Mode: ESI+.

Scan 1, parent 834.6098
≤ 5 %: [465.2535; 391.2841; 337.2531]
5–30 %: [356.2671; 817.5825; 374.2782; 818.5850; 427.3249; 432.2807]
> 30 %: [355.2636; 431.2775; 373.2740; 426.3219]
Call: The ion is C48H84NO10+. It comes off at 288 s.

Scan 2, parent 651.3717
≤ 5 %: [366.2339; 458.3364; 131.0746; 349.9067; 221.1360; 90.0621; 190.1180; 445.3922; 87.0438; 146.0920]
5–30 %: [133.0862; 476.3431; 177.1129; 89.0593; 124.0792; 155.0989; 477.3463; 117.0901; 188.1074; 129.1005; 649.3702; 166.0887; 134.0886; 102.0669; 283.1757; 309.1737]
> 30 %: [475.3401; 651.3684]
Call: C33H56NaO11+; most likely C33H56O11 as [M+Na]+. No structure assigned. Class: Steroids and steroid derivatives. It comes off at 274 s.
Assigned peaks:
- 87.0438 = C4H7O2+
- 89.0593 = C4H9O2+
- 117.0901 = C6H13O2+
- 133.0862 = C6H13O3+
- 475.3401 = C29H47O5+ (loss of C4H9NaO6)
- 651.3684 = C33H56NaO11+ (precursor)

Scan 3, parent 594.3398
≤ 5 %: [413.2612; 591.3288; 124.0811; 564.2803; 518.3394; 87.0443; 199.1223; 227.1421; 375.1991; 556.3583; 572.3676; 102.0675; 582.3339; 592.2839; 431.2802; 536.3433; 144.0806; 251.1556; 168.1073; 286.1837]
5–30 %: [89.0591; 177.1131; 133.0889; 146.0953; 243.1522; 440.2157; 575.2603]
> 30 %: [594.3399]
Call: The ion is C33H49NNaO7+. Another ion of the same compound would help confirm this. It comes off at 277 s.

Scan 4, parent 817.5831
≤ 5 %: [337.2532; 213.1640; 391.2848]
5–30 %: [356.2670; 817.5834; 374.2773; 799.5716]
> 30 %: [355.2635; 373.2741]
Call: The ion is C48H81O10+. It comes off at 288 s.

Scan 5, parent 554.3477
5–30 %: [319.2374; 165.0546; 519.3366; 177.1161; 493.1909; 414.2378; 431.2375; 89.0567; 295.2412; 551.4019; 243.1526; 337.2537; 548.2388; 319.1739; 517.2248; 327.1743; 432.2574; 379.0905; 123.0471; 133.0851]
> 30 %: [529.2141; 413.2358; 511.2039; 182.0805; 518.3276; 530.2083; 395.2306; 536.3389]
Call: Tentative composition C33H48NO6+. Another ion of the same compound would help confirm this. It comes off at 277 s.

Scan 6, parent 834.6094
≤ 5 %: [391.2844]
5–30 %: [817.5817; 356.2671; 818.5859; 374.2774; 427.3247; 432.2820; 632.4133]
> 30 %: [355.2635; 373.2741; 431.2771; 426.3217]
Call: The ion is C48H84NO10+. It comes off at 289 s.

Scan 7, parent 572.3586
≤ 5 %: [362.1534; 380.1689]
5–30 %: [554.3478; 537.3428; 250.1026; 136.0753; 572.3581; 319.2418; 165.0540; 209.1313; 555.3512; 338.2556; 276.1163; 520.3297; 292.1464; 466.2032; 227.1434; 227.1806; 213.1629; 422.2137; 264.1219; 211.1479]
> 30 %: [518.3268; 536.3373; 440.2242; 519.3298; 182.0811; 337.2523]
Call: Likely Tyr-CA, CC(CCC(=O)NC(Cc1ccc(O)cc1)C(=O)O)C1CCC2C3C(O)CC4CC(O)CCC4(C)C3CC(O)C12C or a close isomer (C33H49NO7, [M+H]+). Class: Steroids and steroid derivatives. It comes off at 277 s.
Assigned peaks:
- 136.0753 = C8H10NO+
- 165.0540 = C9H9O3+
- 182.0811 = C9H12NO3+
- 209.1313 = C16H17+
- 211.1479 = C16H19+
- 213.1629 = C16H21+
- 227.1434 = C16H19O+
- 264.1219 = C14H18NO4+
- 319.2418 = C24H31+
- 337.2523 = C24H33O+
- 380.1689 = C19H26NO7+ (loss of C14H24)
- 518.3268 = C33H44NO4+ (loss of 3 H2O)
- 536.3373 = C33H46NO5+ (loss of 2 H2O)
- 554.3478 = C33H48NO6+ (loss of H2O)
- 572.3581 = C33H50NO7+ (precursor)
Candidates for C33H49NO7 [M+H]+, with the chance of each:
- Tyr-CA, CC(CCC(=O)NC(Cc1ccc(O)cc1)C(=O)O)C1CCC2C3C(O)CC4CC(O)CCC4(C)C3CC(O)C12C (11%)
- none of these (89%)

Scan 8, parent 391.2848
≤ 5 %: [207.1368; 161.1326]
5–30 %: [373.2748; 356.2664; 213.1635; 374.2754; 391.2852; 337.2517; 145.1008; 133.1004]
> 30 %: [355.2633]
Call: Likely cholic acid, CC(CCC(=O)O)C1CCC2C3C(O)CC4CC(O)CCC4(C)C3CC(O)C12C or a close isomer (C24H40O5, [M+H-H2O]+). Class: Steroids and steroid derivatives. It comes off at 287 s.
Assigned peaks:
- 133.1004 = C10H13+
- 145.1008 = C11H13+
- 161.1326 = C12H17+
- 207.1368 = C13H19O2+ (loss of C11H20O2)
- 213.1635 = C16H21+ (loss of C8H18O4)
- 337.2517 = C24H33O+ (loss of 3 H2O)
- 355.2633 = C24H35O2+ (loss of 2 H2O)
- 391.2852 = C24H39O4+ (precursor)
Candidates, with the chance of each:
- cholic acid, CC(CCC(=O)O)C1CCC2C3C(O)CC4CC(O)CCC4(C)C3CC(O)C12C as [M+H-H2O]+ (37%)
- CC(CCC(=O)O)C1CCC2C3CCC4CC(O)CCC4(C)C34OC4CC12C as [M+H]+ (4%)
- 3beta-Hydroxy-11-oxo-5beta-cholan-24-oic Acid, CC(CCC(=O)O)C1CCC2C3CCC4CC(O)CCC4(C)C3C(=O)CC12C as [M+H]+ (4%)
- CC(CCC(=O)O)C1CCC2C3C(O)CC4CC(O)CCC4(C)C3C(O)CC12C as [M+H-H2O]+ (4%)
- 3alpha,12alpha,15alpha-Trihydroxy-5beta-cholan-24-oic Acid, CC(CCC(=O)O)C1CC(O)C2C3CCC4CC(O)CCC4(C)C3CC(O)C12C as [M+H-H2O]+ (4%)
- none of these (47%)

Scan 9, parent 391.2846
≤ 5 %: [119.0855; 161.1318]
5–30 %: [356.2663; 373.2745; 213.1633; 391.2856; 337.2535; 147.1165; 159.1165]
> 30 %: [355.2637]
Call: The ion is C24H39O4+. It comes off at 288 s.

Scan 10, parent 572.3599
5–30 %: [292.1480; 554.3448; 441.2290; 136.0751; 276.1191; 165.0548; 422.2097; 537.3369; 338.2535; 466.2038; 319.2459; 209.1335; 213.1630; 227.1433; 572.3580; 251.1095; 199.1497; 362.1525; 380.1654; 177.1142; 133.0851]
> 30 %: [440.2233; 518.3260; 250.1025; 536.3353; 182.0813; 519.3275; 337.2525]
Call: Tentative composition C33H50NO7+. Class: Steroids and steroid derivatives. It comes off at 277 s.
Assigned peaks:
- 136.0751 = C8H10NO+
- 165.0548 = C9H9O3+
- 182.0813 = C9H12NO3+
- 213.1630 = C16H21+
- 227.1433 = C16H19O+
- 337.2525 = C24H33O+
- 338.2535 = C16H36NO6+
- 518.3260 = C33H44NO4+ (loss of 3 H2O)
- 536.3353 = C33H46NO5+ (loss of 2 H2O)
- 554.3448 = C33H48NO6+ (loss of H2O)
- 572.3580 = C33H50NO7+ (precursor)

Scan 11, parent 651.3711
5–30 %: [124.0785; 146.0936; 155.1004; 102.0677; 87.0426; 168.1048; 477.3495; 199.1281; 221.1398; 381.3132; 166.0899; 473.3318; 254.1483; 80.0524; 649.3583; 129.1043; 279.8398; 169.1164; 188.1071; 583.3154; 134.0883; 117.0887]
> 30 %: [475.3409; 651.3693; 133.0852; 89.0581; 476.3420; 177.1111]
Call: Tentative composition C33H56NaO11+. A better scan would help confirm this. It comes off at 275 s.

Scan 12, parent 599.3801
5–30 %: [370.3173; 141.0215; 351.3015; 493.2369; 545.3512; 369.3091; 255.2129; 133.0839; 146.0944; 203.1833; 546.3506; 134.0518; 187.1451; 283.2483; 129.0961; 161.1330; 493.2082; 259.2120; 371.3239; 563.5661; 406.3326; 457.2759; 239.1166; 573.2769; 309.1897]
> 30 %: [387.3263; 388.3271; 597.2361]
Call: Tentative composition C32H55O10+. A better scan would help confirm this. It comes off at 282 s.

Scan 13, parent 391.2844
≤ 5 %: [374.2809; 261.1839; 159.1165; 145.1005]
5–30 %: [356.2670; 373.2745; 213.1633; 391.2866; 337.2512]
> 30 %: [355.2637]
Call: The ion is C24H39O4+. It comes off at 290 s.

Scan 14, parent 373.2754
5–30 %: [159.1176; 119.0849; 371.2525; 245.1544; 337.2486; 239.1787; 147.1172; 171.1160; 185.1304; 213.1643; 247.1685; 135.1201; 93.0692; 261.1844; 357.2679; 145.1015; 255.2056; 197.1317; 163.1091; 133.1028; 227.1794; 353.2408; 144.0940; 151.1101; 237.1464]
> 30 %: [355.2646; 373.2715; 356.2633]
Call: Mass differences fit H2O to 355.2646. Fragments with one fitting formula: 171.1160 C13H15+, 119.0849 C9H11+, 93.0692 C7H9+. It comes off at 286 s.

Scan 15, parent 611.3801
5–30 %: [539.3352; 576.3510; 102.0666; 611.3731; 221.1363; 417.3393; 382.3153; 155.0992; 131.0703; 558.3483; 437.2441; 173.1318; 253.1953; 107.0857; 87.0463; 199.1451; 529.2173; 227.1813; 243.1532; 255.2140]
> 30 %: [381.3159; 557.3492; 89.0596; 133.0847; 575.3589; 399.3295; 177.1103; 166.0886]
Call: The ion is C33H55O10+. A better scan would help confirm this. It comes off at 274 s.

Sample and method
Source: Homo sapiens
Instrument: maXis
Study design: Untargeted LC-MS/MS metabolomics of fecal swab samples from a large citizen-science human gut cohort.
Clinical group: unhealthy (not otherwise specified)
Extract: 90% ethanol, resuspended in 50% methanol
Material: feces
Dataset: AmericanGut3K dataset
